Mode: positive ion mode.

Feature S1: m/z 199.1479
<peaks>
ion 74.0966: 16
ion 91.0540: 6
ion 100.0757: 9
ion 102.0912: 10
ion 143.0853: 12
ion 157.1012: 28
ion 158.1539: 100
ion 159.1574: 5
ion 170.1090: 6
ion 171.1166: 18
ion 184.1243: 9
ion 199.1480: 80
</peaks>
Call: Ion formula C15H19+; adduct and structure open. A better scan would help confirm this. tR 4.6 min.

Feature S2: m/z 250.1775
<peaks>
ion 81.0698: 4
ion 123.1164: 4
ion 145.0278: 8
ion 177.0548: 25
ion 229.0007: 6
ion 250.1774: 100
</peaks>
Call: Ion formula C13H25NNaO2+; adduct and structure open. This ion alone may not settle the call. tR 4.7 min.

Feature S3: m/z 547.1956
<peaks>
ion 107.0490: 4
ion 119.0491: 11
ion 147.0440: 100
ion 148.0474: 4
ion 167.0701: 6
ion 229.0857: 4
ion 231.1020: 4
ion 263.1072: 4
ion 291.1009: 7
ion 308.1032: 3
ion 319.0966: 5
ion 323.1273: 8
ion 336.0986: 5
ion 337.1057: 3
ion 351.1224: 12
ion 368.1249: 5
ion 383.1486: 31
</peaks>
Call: Ion C31H31O9+, likely [M+H]+ of C31H30O9; structure open. tR 4.7 min.
Peaks:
m/z 119.0491 C8H7O+
m/z 147.0440 C9H7O2+
m/z 167.0701 C9H11O3+
m/z 263.1072 C18H15O2+
m/z 291.1009 C19H15O3+
m/z 319.0966 C20H15O4+
m/z 323.1273 C20H19O4+
m/z 351.1224 C21H19O5+
m/z 383.1486 C22H23O6+

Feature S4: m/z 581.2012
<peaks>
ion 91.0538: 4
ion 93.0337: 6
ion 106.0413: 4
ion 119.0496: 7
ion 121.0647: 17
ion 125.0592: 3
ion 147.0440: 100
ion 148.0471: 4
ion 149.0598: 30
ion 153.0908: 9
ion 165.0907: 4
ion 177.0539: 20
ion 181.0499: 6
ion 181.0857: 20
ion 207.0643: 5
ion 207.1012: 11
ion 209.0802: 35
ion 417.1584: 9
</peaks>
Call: Ion formula probably C31H33O11+. tR 4.7 min.
Peaks:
m/z 93.0337 C6H5O+
m/z 119.0496 C8H7O+
m/z 121.0647 C8H9O+
m/z 147.0440 C9H7O2+
m/z 149.0598 C9H9O2+
m/z 153.0908 C9H13O2+
m/z 177.0539 C10H9O3+
m/z 181.0499 C9H9O4+
m/z 181.0857 C10H13O3+
m/z 207.0643 C11H11O4+
m/z 207.1012 C12H15O3+
m/z 209.0802 C11H13O4+

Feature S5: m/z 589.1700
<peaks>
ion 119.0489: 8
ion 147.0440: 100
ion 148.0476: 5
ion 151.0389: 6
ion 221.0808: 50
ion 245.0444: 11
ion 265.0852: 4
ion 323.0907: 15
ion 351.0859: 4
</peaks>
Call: Ion formula probably C32H29O11+. tR 4.7 min.
Peaks:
m/z 119.0489 C8H7O+
m/z 147.0440 C9H7O2+
m/z 151.0389 C8H7O3+
m/z 221.0808 C12H13O4+
m/z 245.0444 C13H9O5+
m/z 323.0907 C19H15O5+

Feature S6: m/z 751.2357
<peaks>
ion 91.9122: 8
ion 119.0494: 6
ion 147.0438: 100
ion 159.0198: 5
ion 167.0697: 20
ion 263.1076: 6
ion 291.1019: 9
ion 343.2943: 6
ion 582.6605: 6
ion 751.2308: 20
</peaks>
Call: Ion formula probably C40H40NaO13+. tR 4.7 min.
Ranked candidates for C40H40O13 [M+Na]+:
COc1cc(C2OC(c3cc(OC)c(O)c(OC)c3)C(COC(=O)C=Cc3ccc(O)cc3)C2COC(=O)C=Cc2ccc(O)cc2)cc(OC)c1O: 0.30
none of these: 0.70
Peaks:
m/z 119.0494 C8H7O+
m/z 147.0438 C9H7O2+
m/z 167.0697 C9H11O3+
m/z 291.1019 C19H15O3+
m/z 751.2308 precursor

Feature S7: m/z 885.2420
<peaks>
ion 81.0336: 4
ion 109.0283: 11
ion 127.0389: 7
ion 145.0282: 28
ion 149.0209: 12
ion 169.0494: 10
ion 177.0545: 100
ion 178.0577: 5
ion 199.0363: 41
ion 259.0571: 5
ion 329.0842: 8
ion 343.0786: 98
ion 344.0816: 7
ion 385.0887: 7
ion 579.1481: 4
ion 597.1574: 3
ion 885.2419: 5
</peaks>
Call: Tentatively COc1cc(C=CC(=O)OCC2OC(COC(C)=O)(OC3OC(COC(C)=O)C(O)C(OC(C)=O)C3OC(C)=O)C(OC(=O)C=Cc3ccc(O)c(OC)c3)C2O)ccc1O or a related isomer (C40H46O21, [M+Na]+). tR 4.8 min.
Ranked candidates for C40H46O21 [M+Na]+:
COc1cc(C=CC(=O)OCC2OC(COC(C)=O)(OC3OC(COC(C)=O)C(OC(C)=O)C(O)C3OC(C)=O)C(OC(=O)C=Cc3ccc(O)c(OC)c3)C2O)ccc1O: 0.30
COc1cc(C=CC(=O)OCC2OC(COC(C)=O)(OC3OC(COC(C)=O)C(O)C(OC(C)=O)C3OC(C)=O)C(OC(=O)C=Cc3ccc(O)c(OC)c3)C2O)ccc1O: 0.19
COc1cc(C=CC(=O)OCC2OC(COC(C)=O)(OC3OC(COC(C)=O)C(OC(C)=O)C(OC(C)=O)C3O)C(OC(=O)C=Cc3ccc(O)c(OC)c3)C2O)ccc1O: 0.12
COc1cc(C=CC(=O)OCC2OC(CO)(OC3OC(COC(C)=O)C(OC(C)=O)C(OC(C)=O)C3OC(C)=O)C(OC(=O)C=Cc3ccc(O)c(OC)c3)C2O)ccc1O: 0.06
none of these: 0.33
Peaks:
m/z 109.0283 C6H5O2+
m/z 127.0389 C6H7O3+
m/z 145.0282 C9H5O2+
m/z 149.0209 C6H6NaO3+
m/z 169.0494 C8H9O4+
m/z 177.0545 C10H9O3+
m/z 199.0363 C10H8NaO3+
m/z 259.0571 C12H12NaO5+
m/z 329.0842 C12H18NaO9+
m/z 343.0786 C16H16NaO7+
m/z 385.0887 C18H18NaO8+
m/z 885.2419 precursor

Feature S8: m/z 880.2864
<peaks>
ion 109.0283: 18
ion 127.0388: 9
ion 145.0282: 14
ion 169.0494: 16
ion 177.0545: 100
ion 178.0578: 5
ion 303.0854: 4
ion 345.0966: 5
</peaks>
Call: Tentatively COc1cc(C=CC(=O)OCC2OC(COC(C)=O)(OC3OC(COC(C)=O)C(O)C(OC(C)=O)C3OC(C)=O)C(OC(=O)C=Cc3ccc(O)c(OC)c3)C2O)ccc1O or a related isomer (C40H46O21, [M+NH4]+). tR 4.8 min.
Ranked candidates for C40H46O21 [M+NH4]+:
COc1cc(C=CC(=O)OCC2OC(COC(C)=O)(OC3OC(COC(C)=O)C(OC(C)=O)C(O)C3OC(C)=O)C(OC(=O)C=Cc3ccc(O)c(OC)c3)C2O)ccc1O: 0.30
COc1cc(C=CC(=O)OCC2OC(COC(C)=O)(OC3OC(COC(C)=O)C(O)C(OC(C)=O)C3OC(C)=O)C(OC(=O)C=Cc3ccc(O)c(OC)c3)C2O)ccc1O: 0.19
COc1cc(C=CC(=O)OCC2OC(COC(C)=O)(OC3OC(COC(C)=O)C(OC(C)=O)C(OC(C)=O)C3O)C(OC(=O)C=Cc3ccc(O)c(OC)c3)C2O)ccc1O: 0.09
none of these: 0.42
Peaks:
m/z 109.0283 C6H5O2+
m/z 127.0388 C6H7O3+
m/z 145.0282 C9H5O2+
m/z 169.0494 C8H9O4+
m/z 177.0545 C10H9O3+
m/z 303.0854 C16H15O6+
m/z 345.0966 C18H17O7+

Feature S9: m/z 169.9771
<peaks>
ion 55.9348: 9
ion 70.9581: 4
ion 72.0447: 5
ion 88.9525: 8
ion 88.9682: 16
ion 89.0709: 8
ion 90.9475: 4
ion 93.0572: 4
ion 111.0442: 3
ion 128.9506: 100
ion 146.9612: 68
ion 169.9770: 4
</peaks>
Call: Likely inorganic or metal-containing ion. tR 4.8 min.

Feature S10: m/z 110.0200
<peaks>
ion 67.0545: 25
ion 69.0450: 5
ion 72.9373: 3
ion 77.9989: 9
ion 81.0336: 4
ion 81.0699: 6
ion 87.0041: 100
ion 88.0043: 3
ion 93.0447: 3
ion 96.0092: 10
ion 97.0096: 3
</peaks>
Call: No confident formula. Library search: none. tR 4.9 min.

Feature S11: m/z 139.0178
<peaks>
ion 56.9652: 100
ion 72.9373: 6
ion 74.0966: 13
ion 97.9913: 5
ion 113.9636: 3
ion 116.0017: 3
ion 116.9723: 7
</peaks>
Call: Likely inorganic or metal-containing ion. tR 4.9 min.

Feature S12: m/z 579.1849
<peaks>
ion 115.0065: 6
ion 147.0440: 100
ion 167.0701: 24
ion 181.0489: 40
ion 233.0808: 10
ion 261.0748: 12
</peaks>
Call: Tentative formulas, best first: C31H31O11+, score 0.64. The first would be C31H30O11 as [M+H]+. If C31H31O11+: assigned ions: 261.0748 C14H13O5+, 233.0808 C13H13O4+, 181.0489 C9H9O4+, 167.0701 C9H11O3+, 147.0440 C9H7O2+. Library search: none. tR 4.9 min.

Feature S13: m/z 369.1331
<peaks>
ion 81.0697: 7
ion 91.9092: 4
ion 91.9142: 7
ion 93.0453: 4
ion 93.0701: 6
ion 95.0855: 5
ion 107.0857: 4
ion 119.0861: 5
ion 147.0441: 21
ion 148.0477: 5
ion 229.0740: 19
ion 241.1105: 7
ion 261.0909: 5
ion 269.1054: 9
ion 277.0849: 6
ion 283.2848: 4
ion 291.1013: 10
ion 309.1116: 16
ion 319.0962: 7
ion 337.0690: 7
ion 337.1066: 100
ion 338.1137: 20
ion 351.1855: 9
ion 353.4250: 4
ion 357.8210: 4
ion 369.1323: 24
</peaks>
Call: Ion formula probably C21H21O6+. tR 4.9 min.
Peaks:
m/z 81.0697 C6H9+
m/z 93.0701 C7H9+
m/z 95.0855 C7H11+
m/z 107.0857 C8H11+
m/z 119.0861 C9H11+
m/z 147.0441 C9H7O2+
m/z 261.0909 C18H13O2+
m/z 277.0849 C18H13O3+ loss of C3H8O3
m/z 291.1013 C19H15O3+ loss of C2H6O3
m/z 309.1116 C19H17O4+ loss of C2H4O2
m/z 319.0962 C20H15O4+ loss of CH6O2
m/z 337.1066 C20H17O5+ loss of CH4O
m/z 338.1137 C20H18O5+•
m/z 369.1323 precursor

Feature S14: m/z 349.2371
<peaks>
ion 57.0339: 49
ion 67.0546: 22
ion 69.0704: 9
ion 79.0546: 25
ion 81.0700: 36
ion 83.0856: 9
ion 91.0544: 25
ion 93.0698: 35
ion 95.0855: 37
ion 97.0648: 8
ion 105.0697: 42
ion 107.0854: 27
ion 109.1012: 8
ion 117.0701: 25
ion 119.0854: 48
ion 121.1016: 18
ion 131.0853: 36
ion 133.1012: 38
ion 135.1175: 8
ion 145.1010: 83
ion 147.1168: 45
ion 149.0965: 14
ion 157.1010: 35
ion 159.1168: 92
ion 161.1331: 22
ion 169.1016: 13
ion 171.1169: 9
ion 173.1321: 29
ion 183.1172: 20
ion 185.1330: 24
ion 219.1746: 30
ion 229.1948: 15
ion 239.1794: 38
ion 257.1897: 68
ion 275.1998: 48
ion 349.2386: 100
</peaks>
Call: Tentatively the lipid MG 18:4;O (C21H34O5, [M+H-H2O]+). tR 4.9 min.
Peaks:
m/z 57.0339 C3H5O+
m/z 67.0546 C5H7+
m/z 69.0704 C5H9+
m/z 79.0546 C6H7+
m/z 81.0700 C6H9+
m/z 83.0856 C6H11+
m/z 91.0544 C7H7+
m/z 93.0698 C7H9+
m/z 95.0855 C7H11+
m/z 97.0648 C6H9O+
m/z 105.0697 C8H9+
m/z 107.0854 C8H11+
m/z 109.1012 C8H13+
m/z 117.0701 C9H9+
m/z 119.0854 C9H11+
m/z 121.1016 C9H13+
m/z 131.0853 C10H11+
m/z 133.1012 C10H13+
m/z 135.1175 C10H15+
m/z 145.1010 C11H13+
m/z 147.1168 C11H15+
m/z 149.0965 C10H13O+
m/z 157.1010 C12H13+
m/z 159.1168 C12H15+
m/z 161.1331 C12H17+
m/z 169.1016 C13H13+
m/z 171.1169 C13H15+
m/z 173.1321 C13H17+
m/z 183.1172 C14H15+
m/z 185.1330 C14H17+
m/z 219.1746 C15H23O+
m/z 229.1948 C17H25+
m/z 239.1794 C18H23+
m/z 257.1897 C18H25O+ loss of C3H8O3
m/z 275.1998 C18H27O2+ loss of C3H6O2
m/z 349.2386 precursor

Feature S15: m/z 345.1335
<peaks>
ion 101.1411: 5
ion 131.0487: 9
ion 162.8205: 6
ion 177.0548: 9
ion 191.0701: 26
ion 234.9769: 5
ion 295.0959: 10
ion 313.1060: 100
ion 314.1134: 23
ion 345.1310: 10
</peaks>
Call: Ion C19H21O6+, likely [M+H]+ of C19H20O6; structure open. A better scan would help confirm this. tR 4.9 min.
Peaks:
m/z 131.0487 C9H7O+
m/z 177.0548 C10H9O3+
m/z 191.0701 C11H11O3+
m/z 295.0959 C18H15O4+ loss of CH6O2
m/z 313.1060 C18H17O5+ loss of CH4O
m/z 345.1310 precursor

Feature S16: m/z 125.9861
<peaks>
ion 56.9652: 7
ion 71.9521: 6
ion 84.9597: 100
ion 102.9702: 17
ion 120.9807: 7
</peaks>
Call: Reads as calcium adduct ion (CaC3H4NO2+). tR 4.9 min.

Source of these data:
Source given for the study: C57BL/6N
Acquired on: Q Exactive
Method: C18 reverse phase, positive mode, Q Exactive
Material: rodent bedding
Latitude and longitude as deposited: 42.06 N, 87.67 W
Extract: methanol-water (1:1)
Time: surgery
Study: ONR Primary - Stool
Repository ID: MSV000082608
